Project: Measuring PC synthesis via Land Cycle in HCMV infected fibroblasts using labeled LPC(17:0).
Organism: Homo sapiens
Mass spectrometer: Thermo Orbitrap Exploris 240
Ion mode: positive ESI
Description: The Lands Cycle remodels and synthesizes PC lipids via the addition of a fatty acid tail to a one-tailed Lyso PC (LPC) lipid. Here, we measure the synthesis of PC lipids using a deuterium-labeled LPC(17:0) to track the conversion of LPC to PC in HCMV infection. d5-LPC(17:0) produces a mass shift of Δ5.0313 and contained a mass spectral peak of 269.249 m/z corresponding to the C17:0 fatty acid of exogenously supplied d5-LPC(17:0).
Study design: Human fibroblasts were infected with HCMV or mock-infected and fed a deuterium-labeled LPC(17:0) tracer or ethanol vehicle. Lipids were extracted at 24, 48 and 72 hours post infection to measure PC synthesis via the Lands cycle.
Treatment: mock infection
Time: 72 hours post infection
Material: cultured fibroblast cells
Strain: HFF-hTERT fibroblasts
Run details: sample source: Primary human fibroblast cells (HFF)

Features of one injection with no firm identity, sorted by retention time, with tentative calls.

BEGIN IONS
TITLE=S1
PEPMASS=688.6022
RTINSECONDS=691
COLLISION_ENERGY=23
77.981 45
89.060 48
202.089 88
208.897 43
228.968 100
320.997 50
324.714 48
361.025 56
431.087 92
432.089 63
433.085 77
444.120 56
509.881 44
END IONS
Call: Ion formula probably C47H78NO2+. This ion alone may not settle the call. Much of the strong signal is not assigned to this ion.

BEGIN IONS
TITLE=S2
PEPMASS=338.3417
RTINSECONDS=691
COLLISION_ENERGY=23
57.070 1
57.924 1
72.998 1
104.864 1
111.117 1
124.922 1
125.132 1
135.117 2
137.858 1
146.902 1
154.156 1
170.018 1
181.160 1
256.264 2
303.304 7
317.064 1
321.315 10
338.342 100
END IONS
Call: Assigned ions: 321.315 C22H41O+, 303.304 C22H39+, 256.264 C16H34NO+, 135.117 C10H15+, 125.132 C9H17+, 111.117 C8H15+. C22H44NO+; most likely C22H43NO as [M+H]+. No structure assigned. Estimated probability 0.77.

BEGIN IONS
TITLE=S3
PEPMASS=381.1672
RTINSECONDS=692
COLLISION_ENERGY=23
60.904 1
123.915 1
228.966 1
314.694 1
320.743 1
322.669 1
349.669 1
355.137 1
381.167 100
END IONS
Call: Ion formula probably C21H26NaO5+. This scan alone may not settle the call.

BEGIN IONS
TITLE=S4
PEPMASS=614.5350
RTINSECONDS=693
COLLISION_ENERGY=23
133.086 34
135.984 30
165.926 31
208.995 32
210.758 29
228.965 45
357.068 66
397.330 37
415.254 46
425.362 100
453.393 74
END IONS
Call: Main product ions: 453.393 C28H53O4+, 425.362 C26H49O4+, 397.330 C24H45O4+. C36H72NO6+; most likely C36H68O6 as [M+NH4]+. No structure assigned.

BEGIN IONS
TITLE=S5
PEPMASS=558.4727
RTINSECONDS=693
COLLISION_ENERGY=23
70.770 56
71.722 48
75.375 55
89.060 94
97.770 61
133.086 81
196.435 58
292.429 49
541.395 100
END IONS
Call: Ion formula C32H64NO6+; adduct and structure open. This scan alone may not settle the call. Much of the strong signal is not assigned to this ion.

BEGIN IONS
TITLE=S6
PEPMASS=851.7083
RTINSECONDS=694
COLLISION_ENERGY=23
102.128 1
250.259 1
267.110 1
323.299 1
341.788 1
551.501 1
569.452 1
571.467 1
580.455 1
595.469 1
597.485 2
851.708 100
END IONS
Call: Peaks explained: 597.485 C37H66NaO4+, 595.469 C37H64NaO4+, 551.501 C33H68NaO4+. Ion formula probably C53H96NaO6+.

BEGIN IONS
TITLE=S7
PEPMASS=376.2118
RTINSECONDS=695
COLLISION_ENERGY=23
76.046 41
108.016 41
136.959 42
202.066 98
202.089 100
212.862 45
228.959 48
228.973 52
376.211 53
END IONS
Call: Ion formula probably C21H30NO5+. This scan alone may not settle the call. Much of the strong signal is not assigned to this ion.

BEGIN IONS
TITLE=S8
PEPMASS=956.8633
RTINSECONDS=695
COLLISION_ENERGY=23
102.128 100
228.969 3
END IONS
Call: Ion formula probably C61H114NO6+. Estimated probability 0.81.

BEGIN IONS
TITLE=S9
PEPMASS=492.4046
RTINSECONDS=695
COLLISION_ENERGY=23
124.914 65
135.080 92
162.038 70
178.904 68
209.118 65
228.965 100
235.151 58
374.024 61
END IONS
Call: Ion formula probably C30H54NO4+. This scan alone may not settle the call. Much of the strong signal is not assigned to this ion.

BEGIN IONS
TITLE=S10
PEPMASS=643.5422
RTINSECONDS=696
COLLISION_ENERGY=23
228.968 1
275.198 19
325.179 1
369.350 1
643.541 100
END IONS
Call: Probably CE 16:2, C43H72O2, as [M+Na]+. Estimated probability 0.79.

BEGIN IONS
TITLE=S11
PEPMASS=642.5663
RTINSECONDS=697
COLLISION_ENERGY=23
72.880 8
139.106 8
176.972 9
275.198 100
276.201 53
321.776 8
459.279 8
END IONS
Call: Ion formula C38H76NO6+; adduct and structure open. This scan alone may not settle the call. Much of the strong signal is not assigned to this ion.

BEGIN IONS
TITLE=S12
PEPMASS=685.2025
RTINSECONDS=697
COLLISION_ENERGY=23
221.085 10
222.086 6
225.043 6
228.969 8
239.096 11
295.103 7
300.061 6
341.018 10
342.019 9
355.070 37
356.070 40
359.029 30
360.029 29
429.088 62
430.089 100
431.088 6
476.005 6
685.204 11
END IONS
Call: Likely siloxane background ion. Estimated probability 0.95.

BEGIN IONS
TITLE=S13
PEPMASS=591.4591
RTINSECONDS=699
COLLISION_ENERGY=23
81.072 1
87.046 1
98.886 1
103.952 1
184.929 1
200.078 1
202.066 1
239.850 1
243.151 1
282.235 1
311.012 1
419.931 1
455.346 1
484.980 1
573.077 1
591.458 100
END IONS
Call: Ion formula probably C34H64NaO6+. This scan alone may not settle the call.

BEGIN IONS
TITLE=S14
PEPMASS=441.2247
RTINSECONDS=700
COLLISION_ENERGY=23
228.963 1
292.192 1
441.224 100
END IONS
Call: Ion formula probably C24H34NaO6+. This ion alone may not settle the call.

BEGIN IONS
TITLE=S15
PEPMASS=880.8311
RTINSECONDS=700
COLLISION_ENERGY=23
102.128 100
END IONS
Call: Ion formula probably C55H110NO6+. Estimated probability 0.82.

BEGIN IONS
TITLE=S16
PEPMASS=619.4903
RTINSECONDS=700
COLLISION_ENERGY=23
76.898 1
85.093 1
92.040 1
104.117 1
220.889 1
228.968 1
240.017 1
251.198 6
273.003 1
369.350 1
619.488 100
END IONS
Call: Ion formula probably C36H68NaO6+.

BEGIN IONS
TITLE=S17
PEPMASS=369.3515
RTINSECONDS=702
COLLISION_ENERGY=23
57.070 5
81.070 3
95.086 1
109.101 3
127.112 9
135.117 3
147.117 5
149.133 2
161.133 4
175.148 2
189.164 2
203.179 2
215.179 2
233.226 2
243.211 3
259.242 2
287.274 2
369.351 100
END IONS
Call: Fragments: 161.133 C12H17+, 147.117 C11H15+, 135.117 C10H15+, 57.070 C4H9+. Ion formula C27H45+; adduct and structure open. Estimated probability 1.00.

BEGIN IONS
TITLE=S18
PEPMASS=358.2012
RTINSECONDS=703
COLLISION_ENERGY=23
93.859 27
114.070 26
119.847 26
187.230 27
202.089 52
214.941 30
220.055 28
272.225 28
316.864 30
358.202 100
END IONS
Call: Ion formula probably C21H28NO4+. This scan alone may not settle the call.

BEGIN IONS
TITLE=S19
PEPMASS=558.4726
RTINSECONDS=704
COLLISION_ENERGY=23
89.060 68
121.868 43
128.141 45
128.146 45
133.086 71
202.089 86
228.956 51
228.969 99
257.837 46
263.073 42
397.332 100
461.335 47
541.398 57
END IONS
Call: C32H64NO6+; most likely C32H60O6 as [M+NH4]+. No structure assigned. Much of the strong signal is not assigned to this ion.

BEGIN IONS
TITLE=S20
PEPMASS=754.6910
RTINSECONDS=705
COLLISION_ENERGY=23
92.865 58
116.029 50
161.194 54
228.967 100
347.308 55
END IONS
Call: Ion formula probably C46H92NO6+. Much of the strong signal is not assigned to this ion.

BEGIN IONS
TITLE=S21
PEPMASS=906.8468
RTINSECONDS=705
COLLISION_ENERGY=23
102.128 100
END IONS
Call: Ion formula probably C57H112NO6+. Estimated probability 0.82.

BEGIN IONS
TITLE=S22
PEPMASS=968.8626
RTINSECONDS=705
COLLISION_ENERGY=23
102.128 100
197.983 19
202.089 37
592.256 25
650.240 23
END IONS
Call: Ion formula probably C62H114NO6+.

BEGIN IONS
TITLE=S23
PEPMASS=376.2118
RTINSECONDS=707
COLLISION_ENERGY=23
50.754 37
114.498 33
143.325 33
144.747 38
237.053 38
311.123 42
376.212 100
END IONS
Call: Ion formula probably C21H30NO5+. This scan alone may not settle the call. Much of the strong signal is not assigned to this ion.

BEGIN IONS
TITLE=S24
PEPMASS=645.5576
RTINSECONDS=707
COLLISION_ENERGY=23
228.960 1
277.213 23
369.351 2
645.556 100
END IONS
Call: Tentatively the lipid CE 16:1 (C43H74O2, [M+Na]+). This ion alone may not settle the call. Estimated probability 0.69.

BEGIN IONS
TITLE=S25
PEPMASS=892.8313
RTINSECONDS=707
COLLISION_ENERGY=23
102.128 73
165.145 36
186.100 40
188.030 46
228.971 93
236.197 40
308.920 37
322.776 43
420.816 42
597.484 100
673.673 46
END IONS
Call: Ion formula probably C56H110NO6+. Much of the strong signal is not assigned to this ion.
